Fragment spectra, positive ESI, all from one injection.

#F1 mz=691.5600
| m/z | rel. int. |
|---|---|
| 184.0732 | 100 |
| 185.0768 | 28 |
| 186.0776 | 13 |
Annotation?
Reads as inorganic or metal-containing ion. A better scan would help confirm this. Eluted at 17.1 min.

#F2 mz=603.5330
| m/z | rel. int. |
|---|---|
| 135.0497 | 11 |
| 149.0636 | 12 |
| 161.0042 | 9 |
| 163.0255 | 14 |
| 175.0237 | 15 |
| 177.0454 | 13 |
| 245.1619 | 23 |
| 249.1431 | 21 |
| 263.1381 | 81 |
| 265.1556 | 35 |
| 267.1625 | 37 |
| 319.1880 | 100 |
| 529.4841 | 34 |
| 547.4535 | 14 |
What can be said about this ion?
Ion formula probably C39H71O4+. A better scan would help confirm this. Some main peaks are unassigned, so the spectrum may be mixed. Eluted at 17.1 min.

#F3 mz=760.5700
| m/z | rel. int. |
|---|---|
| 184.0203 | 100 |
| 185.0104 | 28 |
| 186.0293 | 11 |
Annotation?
Ion formula probably C45H78NO8+. Eluted at 19.2 min.

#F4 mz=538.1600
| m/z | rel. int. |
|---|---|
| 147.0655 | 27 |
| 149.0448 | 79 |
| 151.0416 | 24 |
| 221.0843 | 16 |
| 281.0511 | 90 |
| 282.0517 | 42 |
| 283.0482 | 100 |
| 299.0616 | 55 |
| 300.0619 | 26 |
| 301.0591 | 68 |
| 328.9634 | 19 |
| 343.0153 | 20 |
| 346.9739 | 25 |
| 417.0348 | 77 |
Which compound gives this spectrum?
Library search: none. No formula scored well. Low-mass fragments fit 149.0448 C5H9O5+, 147.0655 C6H11O4+. Eluted at 18.4 min.

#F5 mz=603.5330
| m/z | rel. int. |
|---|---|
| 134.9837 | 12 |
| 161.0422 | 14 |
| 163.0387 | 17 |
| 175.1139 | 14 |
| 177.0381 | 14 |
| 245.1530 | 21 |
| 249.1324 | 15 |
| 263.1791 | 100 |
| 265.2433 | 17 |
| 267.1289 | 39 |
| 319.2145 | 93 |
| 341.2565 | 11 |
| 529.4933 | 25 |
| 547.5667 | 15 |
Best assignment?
Ion formula probably C39H71O4+. A better scan would help confirm this. Eluted at 17.3 min.

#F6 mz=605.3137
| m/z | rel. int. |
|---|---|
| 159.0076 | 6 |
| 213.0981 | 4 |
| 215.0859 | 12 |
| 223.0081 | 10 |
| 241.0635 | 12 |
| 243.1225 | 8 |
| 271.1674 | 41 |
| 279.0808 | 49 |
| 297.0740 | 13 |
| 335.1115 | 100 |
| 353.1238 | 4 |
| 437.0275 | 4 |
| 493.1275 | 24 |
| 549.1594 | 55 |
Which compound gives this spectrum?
Composition C33H51O6P2+; not identified further. A better scan would help confirm this. Some main peaks are unassigned, so the spectrum may be mixed. Eluted at 20.0 min.

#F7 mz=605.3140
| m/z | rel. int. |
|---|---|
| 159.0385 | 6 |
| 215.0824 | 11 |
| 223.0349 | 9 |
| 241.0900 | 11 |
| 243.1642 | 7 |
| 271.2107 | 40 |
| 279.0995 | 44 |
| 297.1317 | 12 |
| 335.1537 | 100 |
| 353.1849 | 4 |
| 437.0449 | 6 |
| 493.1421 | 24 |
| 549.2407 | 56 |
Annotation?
Composition C33H51O6P2+; not identified further. A better scan would help confirm this. Eluted at 20.1 min.

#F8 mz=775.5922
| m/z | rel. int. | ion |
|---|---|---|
| 146.9818 | 100 |  |
| 474.2974 | 6 | C24H45NO6P+ |
| 570.5476 | 54 |  |
| 592.5289 | 67 | C37H70NO4+ |
| 716.5220 | 18 | C39H75NO8P+ |
| 775.5963 | 6 | C42H84N2O8P+ (precursor) |
What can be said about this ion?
Ion formula probably C42H84N2O8P+. A better scan would help confirm this. Eluted at 19.4 min.

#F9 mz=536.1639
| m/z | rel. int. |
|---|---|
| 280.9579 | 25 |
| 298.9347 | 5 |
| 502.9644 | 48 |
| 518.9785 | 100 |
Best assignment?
Reads as siloxane background ion. A better scan would help confirm this. Eluted at 18.6 min.

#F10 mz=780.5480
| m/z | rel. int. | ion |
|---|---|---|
| 146.9818 | 98 | C2H5NaO4P+ |
| 465.2383 | 6 | C23H39NaO6P+ |
| 575.5037 | 49 | C37H67O4+ |
| 597.4854 | 100 |  |
| 721.4777 | 29 | C39H71NaO8P+ |
| 780.5511 | 13 | C42H80NNaO8P+ (precursor) |
Annotation?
Ion C42H80NNaO8P+, likely [M+Na]+ of C42H80NO8P; structure open. Class: Glycerophospholipids. Eluted at 19.0 min.

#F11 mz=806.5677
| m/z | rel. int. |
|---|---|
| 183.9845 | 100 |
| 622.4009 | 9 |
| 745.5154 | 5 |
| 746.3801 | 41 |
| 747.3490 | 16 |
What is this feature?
Composition C46H81NO8P+; not identified further. A better scan would help confirm this. Some main peaks are unassigned, so the spectrum may be mixed. Eluted at 17.8 min.

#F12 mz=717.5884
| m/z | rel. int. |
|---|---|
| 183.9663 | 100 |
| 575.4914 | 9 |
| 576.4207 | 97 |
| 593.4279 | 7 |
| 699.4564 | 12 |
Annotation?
Ion formula probably C40H82N2O6P+. A better scan would help confirm this. Eluted at 19.4 min.

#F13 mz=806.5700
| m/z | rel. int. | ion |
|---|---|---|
| 184.0360 | 20 | C4H11NO5P+ |
| 622.4908 | 19 |  |
| 623.4737 | 8 |  |
| 745.6346 | 11 |  |
| 746.5219 | 100 | C44H75O7P+• |
| 747.4559 | 35 |  |
Identity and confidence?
Ion formula probably C46H81NO8P+. Eluted at 17.6 min.

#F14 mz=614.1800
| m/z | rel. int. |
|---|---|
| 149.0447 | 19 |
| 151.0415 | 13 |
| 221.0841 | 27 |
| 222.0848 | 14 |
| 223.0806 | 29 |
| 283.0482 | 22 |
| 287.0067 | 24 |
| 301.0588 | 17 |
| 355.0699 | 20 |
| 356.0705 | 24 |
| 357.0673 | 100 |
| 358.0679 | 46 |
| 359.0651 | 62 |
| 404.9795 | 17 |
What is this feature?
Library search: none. No formula scored well. Low-mass fragments fit 149.0447 C5H9O5+. Eluted at 20.2 min.

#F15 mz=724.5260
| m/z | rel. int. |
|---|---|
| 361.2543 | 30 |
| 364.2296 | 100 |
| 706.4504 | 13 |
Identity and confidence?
Ion formula probably C41H75NO7P+. A better scan would help confirm this. Eluted at 20.2 min.

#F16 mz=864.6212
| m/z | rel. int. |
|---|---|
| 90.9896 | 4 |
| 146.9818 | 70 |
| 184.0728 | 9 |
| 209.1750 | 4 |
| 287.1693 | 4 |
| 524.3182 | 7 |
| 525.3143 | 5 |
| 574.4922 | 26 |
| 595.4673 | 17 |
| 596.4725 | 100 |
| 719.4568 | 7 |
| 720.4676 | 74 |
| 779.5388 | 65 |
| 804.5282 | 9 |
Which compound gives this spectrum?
Ion formula probably C46H90NO11S+. A better scan would help confirm this. Eluted at 17.4 min.

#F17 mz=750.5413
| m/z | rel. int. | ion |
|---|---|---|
| 361.2169 | 26 | C25H29O2+ |
| 390.2349 | 100 |  |
| 732.4818 | 13 |  |
Which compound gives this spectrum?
Composition C43H77NO7P+; not identified further. A better scan would help confirm this. Eluted at 20.5 min.

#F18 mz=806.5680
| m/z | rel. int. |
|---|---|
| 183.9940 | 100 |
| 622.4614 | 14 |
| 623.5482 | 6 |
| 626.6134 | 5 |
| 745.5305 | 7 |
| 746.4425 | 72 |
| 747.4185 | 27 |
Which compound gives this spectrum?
Ion formula probably C46H81NO8P+. A better scan would help confirm this. Eluted at 18.0 min.

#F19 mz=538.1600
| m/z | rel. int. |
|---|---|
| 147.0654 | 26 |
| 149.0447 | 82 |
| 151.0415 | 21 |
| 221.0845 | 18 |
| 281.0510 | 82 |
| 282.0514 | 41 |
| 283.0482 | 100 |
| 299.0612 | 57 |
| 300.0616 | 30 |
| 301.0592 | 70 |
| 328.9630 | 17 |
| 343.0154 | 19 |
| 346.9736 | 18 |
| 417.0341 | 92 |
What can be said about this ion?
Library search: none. No formula scored well. Low-mass fragments fit 149.0447 C5H9O5+, 147.0654 C6H11O4+. Eluted at 18.6 min.

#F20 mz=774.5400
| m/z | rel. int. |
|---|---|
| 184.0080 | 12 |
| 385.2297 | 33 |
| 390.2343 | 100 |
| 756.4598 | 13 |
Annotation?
Composition C45H77NO7P+; not identified further. Class: Glycerophospholipids. A better scan would help confirm this. Eluted at 19.7 min.

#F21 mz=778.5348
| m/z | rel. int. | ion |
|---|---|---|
| 146.9818 | 63 | C2H5NaO4P+ |
| 463.2222 | 5 | C23H37NaO6P+ |
| 573.4877 | 29 | C37H65O4+ |
| 595.4698 | 100 |  |
| 719.4620 | 23 | C39H69NaO8P+ |
| 778.5369 | 8 | C42H78NNaO8P+ (precursor) |
Best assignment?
Ion formula probably C42H78NNaO8P+. Class: Glycerophospholipids. Eluted at 17.8 min.

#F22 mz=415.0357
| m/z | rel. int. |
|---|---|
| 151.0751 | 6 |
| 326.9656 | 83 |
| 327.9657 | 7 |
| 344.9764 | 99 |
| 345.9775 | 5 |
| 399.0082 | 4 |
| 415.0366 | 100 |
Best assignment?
Reads as inorganic or metal-containing ion. Eluted at 18.5 min.

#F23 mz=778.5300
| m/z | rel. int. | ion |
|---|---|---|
| 146.9819 | 53 | C2H5NaO4P+ |
| 573.4880 | 29 | C37H65O4+ |
| 595.4701 | 100 |  |
| 719.4622 | 65 | C39H69NaO8P+ |
| 778.5364 | 39 | C42H78NNaO8P+ (precursor) |
Best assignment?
Ion formula probably C42H78NNaO8P+. Class: Glycerophospholipids. Eluted at 17.6 min.

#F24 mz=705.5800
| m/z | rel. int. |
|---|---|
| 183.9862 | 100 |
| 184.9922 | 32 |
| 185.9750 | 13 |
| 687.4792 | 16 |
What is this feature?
Ion formula probably C40H82O7P+. A better scan would help confirm this. Some main peaks are unassigned, so the spectrum may be mixed. Eluted at 18.2 min.

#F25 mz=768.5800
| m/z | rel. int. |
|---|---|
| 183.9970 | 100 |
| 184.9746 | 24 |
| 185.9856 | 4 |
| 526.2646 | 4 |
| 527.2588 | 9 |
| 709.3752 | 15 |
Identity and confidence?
Ion formula probably C44H81NO7P+. What was isolated is the M+2 isotope of that ion. Eluted at 19.6 min.

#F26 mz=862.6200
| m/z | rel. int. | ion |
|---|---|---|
| 99.8945 | 5 |  |
| 148.0558 | 7 |  |
| 192.0723 | 7 |  |
| 264.2685 | 100 | C18H34N+ |
| 273.1477 | 6 | C17H21O3+ |
| 282.2776 | 14 |  |
| 470.3174 | 7 |  |
| 490.5011 | 7 |  |
| 502.4952 | 9 |  |
| 520.5104 | 38 |  |
| 576.0806 | 6 |  |
| 645.7054 | 7 |  |
| 647.6793 | 6 |  |
| 686.2967 | 8 |  |
What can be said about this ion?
Ion C46H88NO13+, likely [M+H]+ of C46H87NO13; structure open. A better scan would help confirm this. Eluted at 18.3 min.

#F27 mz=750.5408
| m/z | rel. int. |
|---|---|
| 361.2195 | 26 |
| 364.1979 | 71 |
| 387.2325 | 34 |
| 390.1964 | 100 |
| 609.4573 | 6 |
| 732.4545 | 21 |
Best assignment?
Composition C43H77NO7P+; not identified further. A better scan would help confirm this. Eluted at 20.2 min.

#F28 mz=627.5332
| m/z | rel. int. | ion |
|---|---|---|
| 91.0539 | 20 | C7H7+ |
| 93.0696 | 13 | C7H9+ |
| 95.0853 | 34 | C7H11+ |
| 97.1010 | 12 | C7H13+ |
| 105.0697 | 19 | C8H9+ |
| 109.1011 | 17 | C8H13+ |
| 119.0855 | 23 | C9H11+ |
| 121.1012 | 12 | C9H13+ |
| 133.1012 | 20 | C10H13+ |
| 203.1794 | 23 | C15H23+ |
| 237.0795 | 11 |  |
| 341.3047 | 100 | C21H41O3+ |
| 395.3147 | 12 | C24H43O4+ |
| 627.5348 | 47 | C41H71O4+ (precursor) |
What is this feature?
Ion formula probably C41H71O4+. Eluted at 17.2 min.

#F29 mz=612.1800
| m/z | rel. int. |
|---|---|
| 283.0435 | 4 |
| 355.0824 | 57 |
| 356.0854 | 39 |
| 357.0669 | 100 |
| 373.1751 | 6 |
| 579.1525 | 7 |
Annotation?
Reads as siloxane background ion. A better scan would help confirm this. Eluted at 20.3 min.

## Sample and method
Source: Homo sapiens
Mass spectrometer: LTQ Velos ETD
Method: LC-MS/MS lipidomics, positive mode
Clinical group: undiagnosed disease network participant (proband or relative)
Material: blood plasma
Title: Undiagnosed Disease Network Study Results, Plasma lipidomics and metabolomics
